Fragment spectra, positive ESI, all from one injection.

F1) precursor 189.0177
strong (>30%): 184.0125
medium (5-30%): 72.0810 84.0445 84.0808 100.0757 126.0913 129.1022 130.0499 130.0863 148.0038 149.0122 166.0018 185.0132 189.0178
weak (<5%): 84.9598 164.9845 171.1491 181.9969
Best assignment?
Low-mass fragments fit 84.0445 C4H6NO+. Observed at 0.3 min.

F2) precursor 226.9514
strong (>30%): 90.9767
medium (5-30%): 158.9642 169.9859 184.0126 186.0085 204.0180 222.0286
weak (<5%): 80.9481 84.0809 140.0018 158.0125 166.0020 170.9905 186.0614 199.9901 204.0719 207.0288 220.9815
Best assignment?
Likely salt cluster ion: C3H3O6Na4+. Observed at 0.3 min.

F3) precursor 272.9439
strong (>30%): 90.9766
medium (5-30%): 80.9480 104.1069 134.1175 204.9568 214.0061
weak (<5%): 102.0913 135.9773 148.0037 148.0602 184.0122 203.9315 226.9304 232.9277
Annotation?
Reads as inorganic or metal-containing ion. This scan alone may not settle the call. Observed at 0.3 min.

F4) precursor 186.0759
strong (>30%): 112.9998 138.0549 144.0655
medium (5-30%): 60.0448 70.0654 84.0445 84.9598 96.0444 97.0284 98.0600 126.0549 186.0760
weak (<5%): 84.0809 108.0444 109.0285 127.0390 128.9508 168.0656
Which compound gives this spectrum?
The ion is C8H12NO4+. May be an in-source fragment. Observed at 0.3 min.
Peak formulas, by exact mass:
60.0448 = C2H6NO+
70.0654 = C4H8N+
84.0445 = C4H6NO+
84.0809 = C5H10N+
96.0444 = C5H6NO+
97.0284 = C5H5O2+
98.0600 = C5H8NO+
109.0285 = C6H5O2+
126.0549 = C6H8NO2+
127.0390 = C6H7O3+
138.0549 = C7H8NO2+
144.0655 = C6H10NO3+
168.0656 = C8H10NO3+
186.0760 = C8H12NO4+ (precursor)

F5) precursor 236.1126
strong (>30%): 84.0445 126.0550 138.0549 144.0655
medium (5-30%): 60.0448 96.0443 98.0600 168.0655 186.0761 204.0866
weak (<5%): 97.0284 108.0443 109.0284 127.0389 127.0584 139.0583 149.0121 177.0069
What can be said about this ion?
[M+H]+ of C9H17NO6; probably Methyl 2-acetamido-2-deoxy-glucopyranoside, COC1OC(CO)C(O)C(O)C1NC(C)=O or a near isomer. Class: Organooxygen compounds. Observed at 0.3 min.
Possible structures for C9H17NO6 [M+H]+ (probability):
Methyl 2-acetamido-2-deoxy-glucopyranoside, COC1OC(CO)C(O)C(O)C1NC(C)=O (0.30)
COC1OC(CO)C(O)C(NC(C)=O)C1O (0.04)
COC1OC(C(O)CO)C(O)C1NC(C)=O (0.03)
not listed (0.63)
Peak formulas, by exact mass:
60.0448 = C2H6NO+
84.0445 = C4H6NO+
96.0443 = C5H6NO+
97.0284 = C5H5O2+
98.0600 = C5H8NO+
126.0550 = C6H8NO2+
138.0549 = C7H8NO2+
144.0655 = C6H10NO3+
168.0655 = C8H10NO3+
186.0761 = C8H12NO4+
204.0866 = C8H14NO5+

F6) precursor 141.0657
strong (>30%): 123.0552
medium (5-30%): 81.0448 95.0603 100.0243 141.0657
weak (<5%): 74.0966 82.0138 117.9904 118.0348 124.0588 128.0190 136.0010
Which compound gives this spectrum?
Tentatively imidazole propionate, O=C(O)CCc1c[nH]cn1 (C6H8N2O2, [M+H]+). Class: Azoles. Observed at 0.3 min.
Possible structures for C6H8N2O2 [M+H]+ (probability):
imidazole propionate, O=C(O)CCc1c[nH]cn1 (0.53)
2-(1,2-dihydropyrazin-2-yl)acetic acid, O=C(O)CC1C=NC=CN1 (0.05)
not listed (0.42)
Peak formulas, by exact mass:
81.0448 = C4H5N2+
95.0603 = C5H7N2+
123.0552 = C6H7N2O+
141.0657 = C6H9N2O2+ (precursor)

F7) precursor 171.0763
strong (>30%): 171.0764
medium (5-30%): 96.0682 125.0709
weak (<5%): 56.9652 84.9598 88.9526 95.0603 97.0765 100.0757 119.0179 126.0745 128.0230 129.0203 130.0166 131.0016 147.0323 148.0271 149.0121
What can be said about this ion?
Tentatively 1-methyl-5-imidazolelactic acid, Cn1cncc1CC(O)C(=O)O (C7H10N2O3, [M+H]+). Observed at 0.3 min.
Possible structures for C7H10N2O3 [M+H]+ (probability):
1-methyl-5-imidazolelactic acid, Cn1cncc1CC(O)C(=O)O (0.63)
not listed (0.37)
Peak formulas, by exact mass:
97.0765 = C5H9N2+
100.0757 = C5H10NO+
125.0709 = C6H9N2O+
171.0764 = C7H11N2O3+ (precursor)

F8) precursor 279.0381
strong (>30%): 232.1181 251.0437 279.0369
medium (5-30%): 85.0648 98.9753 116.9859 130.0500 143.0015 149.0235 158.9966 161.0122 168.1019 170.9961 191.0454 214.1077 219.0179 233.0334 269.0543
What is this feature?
Reads as metal adduct ion. Observed at 0.3 min.

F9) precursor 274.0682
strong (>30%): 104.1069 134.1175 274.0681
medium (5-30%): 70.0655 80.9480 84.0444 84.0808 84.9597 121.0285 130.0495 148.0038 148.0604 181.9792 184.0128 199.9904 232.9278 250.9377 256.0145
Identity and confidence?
Best ion formula, uncertain: C9H17KNO6+. This ion alone may not settle the call. Observed at 0.3 min.
Peak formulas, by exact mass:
70.0655 = C4H8N+
84.0444 = C4H6NO+
84.0808 = C5H10N+
104.1069 = C5H14NO+
121.0285 = C7H5O2+
130.0495 = C5H8NO3+
134.1175 = C6H16NO2+
148.0604 = C5H10NO4+
274.0681 = C9H17KNO6+ (precursor)

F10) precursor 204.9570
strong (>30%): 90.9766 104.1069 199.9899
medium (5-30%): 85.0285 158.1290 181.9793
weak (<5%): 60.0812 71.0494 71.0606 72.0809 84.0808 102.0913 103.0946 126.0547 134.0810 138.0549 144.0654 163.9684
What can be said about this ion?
Not annotated. Observed at 0.3 min.

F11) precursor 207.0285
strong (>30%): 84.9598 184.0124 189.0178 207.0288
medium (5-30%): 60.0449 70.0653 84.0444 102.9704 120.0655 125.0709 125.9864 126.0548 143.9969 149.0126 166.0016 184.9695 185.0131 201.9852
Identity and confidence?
Likely calcium adduct ion: CaC4H11N2O5+. Observed at 0.3 min.

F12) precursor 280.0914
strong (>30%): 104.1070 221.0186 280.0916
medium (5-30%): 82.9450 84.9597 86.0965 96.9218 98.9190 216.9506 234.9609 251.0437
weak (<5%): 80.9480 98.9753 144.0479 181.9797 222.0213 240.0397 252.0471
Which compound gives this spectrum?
Likely Glycero-3-phosphocholine, C[N+](C)(C)CCOP(=O)([O-])OCC(O)CO (C8H20NO6P, [M+Na]+). This scan alone may not settle the call. Observed at 0.3 min.
Possible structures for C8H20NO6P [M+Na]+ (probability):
Glycero-3-phosphocholine, C[N+](C)(C)CCOP(=O)([O-])OCC(O)CO (0.76)
not listed (0.24)
Peak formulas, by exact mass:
86.0965 = C5H12N+
104.1070 = C5H14NO+ choline
221.0186 = C5H11NaO6P+
280.0916 = C8H20NNaO6P+ (precursor)

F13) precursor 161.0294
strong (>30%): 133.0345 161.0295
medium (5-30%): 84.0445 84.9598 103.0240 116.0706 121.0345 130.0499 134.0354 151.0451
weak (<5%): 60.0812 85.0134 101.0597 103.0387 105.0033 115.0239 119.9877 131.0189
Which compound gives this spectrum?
Likely magnesium adduct ion: MgC4H9O5+. This scan alone may not settle the call. Observed at 0.3 min.

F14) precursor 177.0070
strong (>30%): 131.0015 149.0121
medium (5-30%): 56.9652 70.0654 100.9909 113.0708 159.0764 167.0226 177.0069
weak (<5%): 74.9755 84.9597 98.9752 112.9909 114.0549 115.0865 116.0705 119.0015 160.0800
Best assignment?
Likely calcium adduct ion: CaC4H9O5+. Observed at 0.3 min.

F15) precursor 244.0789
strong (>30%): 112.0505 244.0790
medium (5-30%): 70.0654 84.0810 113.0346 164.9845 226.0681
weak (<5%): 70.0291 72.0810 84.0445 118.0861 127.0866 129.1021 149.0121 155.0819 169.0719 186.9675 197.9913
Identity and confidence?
The ion is C8H15NNaO6+. This scan alone may not settle the call. Observed at 0.3 min.

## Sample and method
Species: Mus musculus
Instrument: Q Exactive
Preparation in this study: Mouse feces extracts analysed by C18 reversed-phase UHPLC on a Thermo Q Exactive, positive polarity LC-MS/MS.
Medium: high-fat diet
Material: feces
Study: SEED - Fpr1
